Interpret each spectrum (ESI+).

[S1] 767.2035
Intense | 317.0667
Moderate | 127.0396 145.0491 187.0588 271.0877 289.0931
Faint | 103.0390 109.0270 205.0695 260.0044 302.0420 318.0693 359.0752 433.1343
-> Likely formula C34H38O20 ([M+H]+, ion C34H39O20+). Observed at 196 s.
Annotated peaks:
  433.1343: C18H25O12+
  359.0752: C18H15O8+
  317.0667: C16H13O7+
  289.0931: C12H17O8+
  205.0695: C8H13O6+
  187.0588: C8H11O5+
  145.0491: C6H9O4+
  127.0396: C6H7O3+
  109.0270: C6H5O2+
  103.0390: C4H7O3+
Ranked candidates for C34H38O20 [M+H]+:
  COc1cc(-c2oc3cc(O)cc(O)c3c(=O)c2OC2OC(COC(=O)CC(C)(O)CC(=O)O)C(O)C(O)C2OC2OC(C)C(=O)C(O)C2O)ccc1O (in silico) 11%
  other 89%

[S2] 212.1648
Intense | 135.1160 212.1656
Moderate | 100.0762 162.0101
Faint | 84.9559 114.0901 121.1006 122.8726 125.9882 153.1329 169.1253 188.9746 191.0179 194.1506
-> The ion is C12H22NO2+. Observed at 242 s.

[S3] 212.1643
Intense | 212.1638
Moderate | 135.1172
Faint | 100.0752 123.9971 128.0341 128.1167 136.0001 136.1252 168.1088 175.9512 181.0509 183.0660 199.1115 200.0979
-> Tentative composition C12H22NO2+. Observed at 237 s.

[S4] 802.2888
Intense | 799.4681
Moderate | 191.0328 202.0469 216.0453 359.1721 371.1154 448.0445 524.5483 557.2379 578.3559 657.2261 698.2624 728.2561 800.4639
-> No annotation. Observed at 222 s.

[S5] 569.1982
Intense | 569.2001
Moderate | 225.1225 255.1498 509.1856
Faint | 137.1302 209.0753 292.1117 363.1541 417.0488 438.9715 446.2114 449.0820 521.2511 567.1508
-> Tentative composition C28H34NaO11+. This ion alone may not settle the call. Observed at 244 s.

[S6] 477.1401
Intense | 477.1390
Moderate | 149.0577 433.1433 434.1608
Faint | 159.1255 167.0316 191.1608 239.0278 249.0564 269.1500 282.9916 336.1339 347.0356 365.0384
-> Tentative composition C21H26NaO11+. This ion alone may not settle the call. Observed at 181 s.
Annotated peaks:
  477.1390: C21H26NaO11+ (precursor)
  433.1433: C20H26NaO9+ loss of CO2
  347.0356: C14H12NaO9+ loss of C7H14O2
  269.1500: C16H22NaO2+
  249.0564: C7H14NaO8+
  167.0316: C6H8NaO4+
  149.0577: C7H10NaO2+

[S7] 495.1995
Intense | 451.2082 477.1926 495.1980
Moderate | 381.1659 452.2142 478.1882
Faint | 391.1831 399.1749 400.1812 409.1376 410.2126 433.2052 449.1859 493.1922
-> Tentative composition C26H32NaO8+. Observed at 228 s.

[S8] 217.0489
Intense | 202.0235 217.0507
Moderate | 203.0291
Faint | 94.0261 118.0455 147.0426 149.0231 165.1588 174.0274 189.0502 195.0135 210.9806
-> The ion is C12H9O4+. This scan alone may not settle the call. Observed at 266 s.

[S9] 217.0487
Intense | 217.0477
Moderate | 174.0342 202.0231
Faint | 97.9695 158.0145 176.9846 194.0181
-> The ion is C12H9O4+. This scan alone may not settle the call. Observed at 268 s.

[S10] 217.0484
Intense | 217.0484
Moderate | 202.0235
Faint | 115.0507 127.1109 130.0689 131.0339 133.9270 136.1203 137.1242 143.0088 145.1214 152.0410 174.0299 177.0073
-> Tentative composition C12H9O4+. Observed at 258 s.

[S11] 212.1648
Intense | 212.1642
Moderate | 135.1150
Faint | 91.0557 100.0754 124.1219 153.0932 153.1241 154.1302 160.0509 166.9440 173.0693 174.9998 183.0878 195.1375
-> The ion is C12H22NO2+. Observed at 236 s.

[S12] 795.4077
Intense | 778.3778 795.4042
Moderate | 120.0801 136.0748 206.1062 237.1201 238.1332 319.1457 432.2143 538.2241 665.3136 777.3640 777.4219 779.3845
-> Neutral losses: NH3 to 778.3778. Observed at 253 s.

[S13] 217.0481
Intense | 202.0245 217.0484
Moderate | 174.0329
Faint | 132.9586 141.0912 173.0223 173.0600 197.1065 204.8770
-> The ion is C12H9O4+. This scan alone may not settle the call. Observed at 270 s.
Annotated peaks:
  217.0484: C12H9O4+ (precursor)
  173.0600: C11H9O2+ loss of CO2
Ranked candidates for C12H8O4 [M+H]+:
  4-methoxyfuro[2,3-f]chromen-7-one, COc1cc2oc(=O)ccc2c2occc12 18%
  Isobergaptene, COc1cc2occc2c2oc(=O)ccc12 11%
  Bergapten, COc1c2ccoc2cc2oc(=O)ccc12 11%
  methoxsalen, COc1c2occc2cc2ccc(=O)oc12 7%
  4-methoxyfuro[2,3-g]chromen-6-one, COc1c2ccoc2cc2ccc(=O)oc12 5%
  other 48%

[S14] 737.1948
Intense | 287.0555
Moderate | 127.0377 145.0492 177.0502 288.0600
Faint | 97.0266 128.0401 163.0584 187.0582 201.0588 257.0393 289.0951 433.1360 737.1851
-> Likely formula C33H36O19 ([M+H]+, ion C33H37O19+). This scan alone may not settle the call. Observed at 194 s.
Annotated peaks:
  737.1851: C33H37O19+ (precursor)
  433.1360: C18H25O12+
  287.0555: C15H11O6+
  201.0588: C5H13O8+
  187.0582: C8H11O5+
  163.0584: C6H11O5+
  145.0492: C6H9O4+
  127.0377: C6H7O3+

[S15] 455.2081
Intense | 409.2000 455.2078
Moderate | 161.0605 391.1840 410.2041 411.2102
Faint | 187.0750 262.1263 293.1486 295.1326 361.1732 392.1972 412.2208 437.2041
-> Tentative composition C26H31O7+. This scan alone may not settle the call. Observed at 224 s.
Annotated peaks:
  455.2078: C26H31O7+ (precursor)
  409.2000: C25H29O5+ loss of CH2O2
  295.1326: C19H19O3+ loss of C7H12O4
  187.0750: C12H11O2+
  161.0605: C10H9O2+

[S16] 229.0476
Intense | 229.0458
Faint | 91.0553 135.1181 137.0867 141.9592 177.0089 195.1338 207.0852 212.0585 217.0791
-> The ion is C11H10NaO4+. This ion alone may not settle the call. Observed at 248 s.

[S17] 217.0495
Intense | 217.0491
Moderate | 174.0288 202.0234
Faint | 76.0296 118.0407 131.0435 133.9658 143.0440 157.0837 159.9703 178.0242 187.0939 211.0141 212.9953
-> Likely formula C12H8O4 ([M+H]+, ion C12H9O4+). Observed at 267 s.

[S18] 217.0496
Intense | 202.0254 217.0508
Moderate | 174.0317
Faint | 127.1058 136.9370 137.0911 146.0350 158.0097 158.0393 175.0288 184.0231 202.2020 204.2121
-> Likely formula C12H8O4 ([M+H]+, ion C12H9O4+). This scan alone may not settle the call. Observed at 265 s.
Ranked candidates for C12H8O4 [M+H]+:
  Bergapten, COc1c2ccoc2cc2oc(=O)ccc12 26%
  Isobergaptene, COc1cc2occc2c2oc(=O)ccc12 9%
  4-methoxyfuro[3,2-g]chromen-5-one, COc1c2ccoc2cc2occc(=O)c12 8%
  methoxsalen, COc1c2occc2cc2ccc(=O)oc12 6%
  4-methoxyfuro[2,3-f]chromen-7-one, COc1cc2oc(=O)ccc2c2occc12 6%
  other 45%

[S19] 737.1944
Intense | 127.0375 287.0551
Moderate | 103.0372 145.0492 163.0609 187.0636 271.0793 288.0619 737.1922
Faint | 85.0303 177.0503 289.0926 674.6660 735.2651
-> Tentative composition C33H37O19+. Observed at 195 s.
Annotated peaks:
  737.1922: C33H37O19+ (precursor)
  289.0926: C12H17O8+
  287.0551: C15H11O6+
  271.0793: C12H15O7+
  163.0609: C6H11O5+
  145.0492: C6H9O4+
  127.0375: C6H7O3+

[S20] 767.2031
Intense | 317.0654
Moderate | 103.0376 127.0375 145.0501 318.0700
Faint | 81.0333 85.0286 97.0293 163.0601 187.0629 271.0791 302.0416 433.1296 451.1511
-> Likely formula C34H38O20 ([M+H]+, ion C34H39O20+). Observed at 198 s.
Annotated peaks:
  317.0654: C16H13O7+
  271.0791: C12H15O7+
  163.0601: C6H11O5+
  145.0501: C6H9O4+
  127.0375: C6H7O3+
  103.0376: C4H7O3+
  97.0293: C5H5O2+
  85.0286: C4H5O2+
  81.0333: C5H5O+
Ranked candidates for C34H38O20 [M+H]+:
  COc1cc(-c2oc3cc(O)cc(O)c3c(=O)c2OC2OC(COC(=O)CC(C)(O)CC(=O)O)C(O)C(O)C2OC2OC(C)C(=O)C(O)C2O)ccc1O (in silico) 11%
  other 89%

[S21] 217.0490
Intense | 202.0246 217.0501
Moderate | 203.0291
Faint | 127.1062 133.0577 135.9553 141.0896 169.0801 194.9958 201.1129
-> Tentative composition C12H9O4+. Observed at 270 s.

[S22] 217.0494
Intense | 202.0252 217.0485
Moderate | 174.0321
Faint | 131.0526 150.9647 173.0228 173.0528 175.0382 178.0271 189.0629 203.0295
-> Tentatively Isobergaptene, COc1cc2occc2c2oc(=O)ccc12 or a related isomer (C12H8O4, [M+H]+). Class: Coumarins and derivatives. This scan alone may not settle the call. Observed at 264 s.
Ranked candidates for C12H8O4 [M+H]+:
  Bergapten, COc1c2ccoc2cc2oc(=O)ccc12 30%
  2-methoxyfuro[3,2-g]chromen-5-one, COc1cc2cc3c(=O)ccoc3cc2o1 5%
  4-methoxyfuro[2,3-f]chromen-7-one, COc1cc2oc(=O)ccc2c2occc12 4%
  Isobergaptene, COc1cc2occc2c2oc(=O)ccc12 3%
  2-methoxyfuro[3,2-g]chromen-7-one, COc1cc2cc3ccc(=O)oc3cc2o1 3%
  other 55%

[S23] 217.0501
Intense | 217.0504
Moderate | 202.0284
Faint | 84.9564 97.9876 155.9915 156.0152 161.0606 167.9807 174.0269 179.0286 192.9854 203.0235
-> The ion is C12H9O4+. This scan alone may not settle the call. Observed at 265 s.

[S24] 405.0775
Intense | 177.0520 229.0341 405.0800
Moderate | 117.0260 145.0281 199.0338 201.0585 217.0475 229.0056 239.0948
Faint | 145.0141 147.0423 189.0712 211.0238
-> Likely formula C17H18O10 ([M+Na]+, ion C17H18NaO10+). Observed at 182 s.
Annotated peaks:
  405.0800: C17H18NaO10+ (precursor)
  229.0341: C9H9O7+ loss of C8H9NaO3
  211.0238: C9H7O6+ loss of C8H11NaO4
  201.0585: C5H13O8+
  177.0520: C8H10NaO3+
  145.0281: C9H5O2+
  145.0141: C5H5O5+

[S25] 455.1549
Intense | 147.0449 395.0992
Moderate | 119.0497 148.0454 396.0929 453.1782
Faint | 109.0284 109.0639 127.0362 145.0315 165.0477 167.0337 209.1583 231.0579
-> Tentative composition C21H27O11+. Observed at 181 s.
Annotated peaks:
  395.0992: C18H19O10+ loss of C3H8O
  167.0337: C8H7O4+
  147.0449: C9H7O2+
  119.0497: C8H7O+
  109.0639: C7H9O+
  109.0284: C6H5O2+

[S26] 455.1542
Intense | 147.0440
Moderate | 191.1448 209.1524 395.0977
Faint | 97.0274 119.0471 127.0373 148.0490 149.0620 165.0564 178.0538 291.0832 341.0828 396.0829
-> Likely formula C21H26O11 ([M+H]+, ion C21H27O11+). Observed at 184 s.
Annotated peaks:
  395.0977: C18H19O10+ loss of C3H8O
  341.0828: C15H17O9+ loss of C6H10O2
  291.0832: C15H15O6+ loss of C6H12O5
  209.1524: C13H21O2+
  147.0440: C9H7O2+
  127.0373: C6H7O3+
  97.0274: C5H5O2+

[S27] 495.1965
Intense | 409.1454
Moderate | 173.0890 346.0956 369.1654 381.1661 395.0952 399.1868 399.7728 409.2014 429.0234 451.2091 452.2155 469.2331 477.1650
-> Tentative composition C26H32NaO8+. This scan alone may not settle the call. Observed at 226 s.

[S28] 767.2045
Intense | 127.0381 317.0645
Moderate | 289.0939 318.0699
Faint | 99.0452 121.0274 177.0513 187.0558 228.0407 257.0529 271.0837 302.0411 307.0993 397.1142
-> Tentative composition C34H39O20+. Observed at 195 s.
Annotated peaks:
  317.0645: C16H13O7+
  307.0993: C12H19O9+
  127.0381: C6H7O3+
  121.0274: C7H5O2+
  99.0452: C5H7O2+

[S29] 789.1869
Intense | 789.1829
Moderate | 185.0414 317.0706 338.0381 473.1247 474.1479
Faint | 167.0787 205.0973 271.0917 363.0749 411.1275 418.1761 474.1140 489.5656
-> Tentative composition C34H38NaO20+. This ion alone may not settle the call. Observed at 198 s.
Annotated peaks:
  789.1829: C34H38NaO20+ (precursor)
  317.0706: C9H17O12+
  271.0917: C14H16NaO4+
  185.0414: C6H10NaO5+

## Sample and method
Organism: Citrus medica
Mass spectrometer: maXis 4G
Preparation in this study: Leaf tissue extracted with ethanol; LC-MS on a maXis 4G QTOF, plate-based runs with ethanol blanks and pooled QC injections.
Material: leaf
Extract: ethanol
Strain: Citron
Dataset: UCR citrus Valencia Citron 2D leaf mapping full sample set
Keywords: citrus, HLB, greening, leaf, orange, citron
